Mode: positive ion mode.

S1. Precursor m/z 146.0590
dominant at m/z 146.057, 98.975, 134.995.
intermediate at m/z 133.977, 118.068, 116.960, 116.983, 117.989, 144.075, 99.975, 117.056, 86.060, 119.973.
No formula scored well. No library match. RT = 2.8 min

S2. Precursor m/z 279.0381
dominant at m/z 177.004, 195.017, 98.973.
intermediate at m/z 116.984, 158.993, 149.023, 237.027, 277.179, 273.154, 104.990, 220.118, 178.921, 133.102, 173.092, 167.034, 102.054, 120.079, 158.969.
Losses from the precursor: C2H2O to 237.027. Fragments with one fitting formula: 102.054 C4H8NO2+. No formula scored well. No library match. RT = 2.7 min

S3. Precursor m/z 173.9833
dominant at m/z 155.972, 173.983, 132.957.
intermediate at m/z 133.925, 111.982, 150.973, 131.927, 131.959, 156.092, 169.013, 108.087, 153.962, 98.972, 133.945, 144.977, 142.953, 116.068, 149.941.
Likely inorganic or metal-containing ion. RT = 3.0 min

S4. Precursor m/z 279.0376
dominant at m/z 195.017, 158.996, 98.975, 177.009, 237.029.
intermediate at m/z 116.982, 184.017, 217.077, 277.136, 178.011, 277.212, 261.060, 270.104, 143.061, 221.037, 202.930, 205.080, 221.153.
Losses from the precursor: C6H12O6 to 98.975. No formula scored well. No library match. RT = 2.3 min

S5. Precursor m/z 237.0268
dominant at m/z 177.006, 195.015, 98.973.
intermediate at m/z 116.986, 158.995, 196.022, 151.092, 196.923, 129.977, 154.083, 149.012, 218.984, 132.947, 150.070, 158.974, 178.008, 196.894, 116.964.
Losses from the precursor: C2H2O to 195.015, C2H4O2 to 177.006. Formula candidates: C6H10N2O6P+ 0.19. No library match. RT = 1.9 min

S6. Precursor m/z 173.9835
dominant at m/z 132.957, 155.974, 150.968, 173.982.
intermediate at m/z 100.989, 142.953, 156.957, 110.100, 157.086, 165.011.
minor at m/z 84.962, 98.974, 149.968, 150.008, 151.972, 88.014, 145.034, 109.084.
Likely inorganic or metal-containing ion. RT = 2.5 min

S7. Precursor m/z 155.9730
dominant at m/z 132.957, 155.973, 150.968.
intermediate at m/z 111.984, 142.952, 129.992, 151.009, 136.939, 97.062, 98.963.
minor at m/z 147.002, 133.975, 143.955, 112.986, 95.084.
Likely inorganic or metal-containing ion. RT = 2.3 min

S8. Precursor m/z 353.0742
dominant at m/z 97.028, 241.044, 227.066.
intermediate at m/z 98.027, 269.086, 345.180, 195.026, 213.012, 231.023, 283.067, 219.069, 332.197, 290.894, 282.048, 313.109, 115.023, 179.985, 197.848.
Formula candidates: C16H12F3N2O4+ 0.10. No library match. RT = 2.2 min

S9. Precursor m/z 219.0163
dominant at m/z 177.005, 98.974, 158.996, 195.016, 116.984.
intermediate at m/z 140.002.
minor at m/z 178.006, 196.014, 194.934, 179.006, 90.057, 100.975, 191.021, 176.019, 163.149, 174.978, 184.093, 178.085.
Likely metal adduct ion. RT = 2.2 min

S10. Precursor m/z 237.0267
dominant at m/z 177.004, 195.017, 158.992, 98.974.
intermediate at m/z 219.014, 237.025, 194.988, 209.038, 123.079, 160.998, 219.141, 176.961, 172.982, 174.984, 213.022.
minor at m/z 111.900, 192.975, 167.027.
Losses from the precursor: C2H2O to 195.017, C2H4O2 to 177.004. Tentative composition C7H10ClN2O5+. RT = 2.5 min

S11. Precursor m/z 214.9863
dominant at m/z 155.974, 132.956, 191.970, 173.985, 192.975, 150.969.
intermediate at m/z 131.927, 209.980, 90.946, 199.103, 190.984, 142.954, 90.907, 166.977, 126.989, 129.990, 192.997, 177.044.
Likely inorganic or metal-containing ion. RT = 3.0 min

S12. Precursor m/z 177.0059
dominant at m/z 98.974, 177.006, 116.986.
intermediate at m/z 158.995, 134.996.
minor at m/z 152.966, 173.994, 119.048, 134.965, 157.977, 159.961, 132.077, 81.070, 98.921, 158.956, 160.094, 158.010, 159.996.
Likely inorganic or metal-containing ion. RT = 2.7 min

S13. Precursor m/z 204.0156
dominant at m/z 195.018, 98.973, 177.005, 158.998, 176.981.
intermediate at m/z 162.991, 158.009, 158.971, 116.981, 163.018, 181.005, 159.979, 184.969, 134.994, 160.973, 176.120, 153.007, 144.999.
Losses from the precursor: HCN to 177.005, CH2O2 to 158.009. No formula scored well. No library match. RT = 2.0 min

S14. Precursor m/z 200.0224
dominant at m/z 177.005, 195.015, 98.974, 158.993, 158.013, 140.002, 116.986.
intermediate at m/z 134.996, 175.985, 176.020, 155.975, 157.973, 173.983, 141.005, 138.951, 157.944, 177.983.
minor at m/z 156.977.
Reads as calcium adduct ion (CaC6H10NO4+). RT = 2.1 min

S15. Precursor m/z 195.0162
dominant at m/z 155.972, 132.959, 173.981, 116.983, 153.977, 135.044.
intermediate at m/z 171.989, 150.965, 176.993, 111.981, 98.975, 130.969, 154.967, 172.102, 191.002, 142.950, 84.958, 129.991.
Likely inorganic or metal-containing ion. RT = 2.8 min

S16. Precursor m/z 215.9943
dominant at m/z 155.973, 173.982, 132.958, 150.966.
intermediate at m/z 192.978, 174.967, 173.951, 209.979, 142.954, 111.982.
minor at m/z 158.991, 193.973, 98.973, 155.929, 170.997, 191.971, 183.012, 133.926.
Likely inorganic or metal-containing ion. RT = 2.8 min

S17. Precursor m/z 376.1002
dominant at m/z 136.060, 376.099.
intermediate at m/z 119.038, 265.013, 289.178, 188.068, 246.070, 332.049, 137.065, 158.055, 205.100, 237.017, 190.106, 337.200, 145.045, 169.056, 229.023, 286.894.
Tentative composition C12H19N5O7P+. This scan alone may not settle the call. RT = 2.4 min.
Structure candidates for C12H18N5O7P [M+H]+, most likely first: CCOP(=O)(O)OCC1OC(n2cnc3c(N)ncnc32)C(O)C1O 0.14 | none of these 0.86

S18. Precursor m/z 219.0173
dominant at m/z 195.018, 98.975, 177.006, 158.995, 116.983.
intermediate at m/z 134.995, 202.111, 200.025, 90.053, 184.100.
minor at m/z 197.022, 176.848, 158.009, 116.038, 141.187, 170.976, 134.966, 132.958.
Likely metal adduct ion. RT = 2.8 min

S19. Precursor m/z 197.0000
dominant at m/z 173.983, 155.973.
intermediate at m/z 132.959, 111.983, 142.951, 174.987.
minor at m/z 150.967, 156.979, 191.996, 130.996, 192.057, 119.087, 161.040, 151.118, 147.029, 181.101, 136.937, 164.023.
Likely inorganic or metal-containing ion. RT = 2.8 min

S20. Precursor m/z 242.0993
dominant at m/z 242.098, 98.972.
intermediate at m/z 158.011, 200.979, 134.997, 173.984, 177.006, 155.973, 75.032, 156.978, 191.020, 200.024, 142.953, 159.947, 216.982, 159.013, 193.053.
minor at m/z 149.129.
Ion formula C9H17NNaO5+; adduct and structure open. Another ion of the same compound would help confirm this. Some main peaks are unassigned, so the spectrum may be mixed. RT = 2.8 min

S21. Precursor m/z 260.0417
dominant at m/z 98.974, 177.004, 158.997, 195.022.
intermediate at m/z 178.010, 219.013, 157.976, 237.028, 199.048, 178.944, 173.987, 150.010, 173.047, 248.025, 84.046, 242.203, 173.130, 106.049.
Reads as calcium adduct ion (CaC8H14NO6+). This scan alone may not settle the call. RT = 2.7 min

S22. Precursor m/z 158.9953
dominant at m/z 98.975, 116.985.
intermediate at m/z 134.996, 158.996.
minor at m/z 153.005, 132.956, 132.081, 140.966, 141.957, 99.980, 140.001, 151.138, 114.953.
Likely inorganic or metal-containing ion. RT = 2.5 min

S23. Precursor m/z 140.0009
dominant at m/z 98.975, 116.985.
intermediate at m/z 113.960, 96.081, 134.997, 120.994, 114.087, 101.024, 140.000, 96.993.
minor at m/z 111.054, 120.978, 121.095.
Likely inorganic or metal-containing ion. RT = 2.5 min

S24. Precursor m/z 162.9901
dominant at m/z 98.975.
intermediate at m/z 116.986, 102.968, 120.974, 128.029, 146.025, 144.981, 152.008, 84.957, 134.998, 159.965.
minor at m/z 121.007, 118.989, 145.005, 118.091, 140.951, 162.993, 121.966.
Likely inorganic or metal-containing ion. RT = 2.7 min

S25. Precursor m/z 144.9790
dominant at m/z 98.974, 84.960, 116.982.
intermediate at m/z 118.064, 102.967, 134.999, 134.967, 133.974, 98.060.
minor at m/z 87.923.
Likely inorganic or metal-containing ion. RT = 2.7 min

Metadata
Sample origin: Mus musculus
Acquired on: Bruker impact HD (Q-TOF)
Study design: Metabolomics of maternal and fetal tissues and biofluids in a mouse maternal immune stimulation (MIA) model at embryonic day 17.5. Dams were injected with saline or poly(I:C), and many organs were sampled to study the fetomaternal metabolome and the microbiome's role.
Preparation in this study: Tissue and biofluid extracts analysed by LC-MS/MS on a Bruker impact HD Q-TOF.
Time: embryonic day 17.5
Title: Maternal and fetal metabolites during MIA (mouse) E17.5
Keywords: Microbiome, pregnancy, fetomaternal
MassIVE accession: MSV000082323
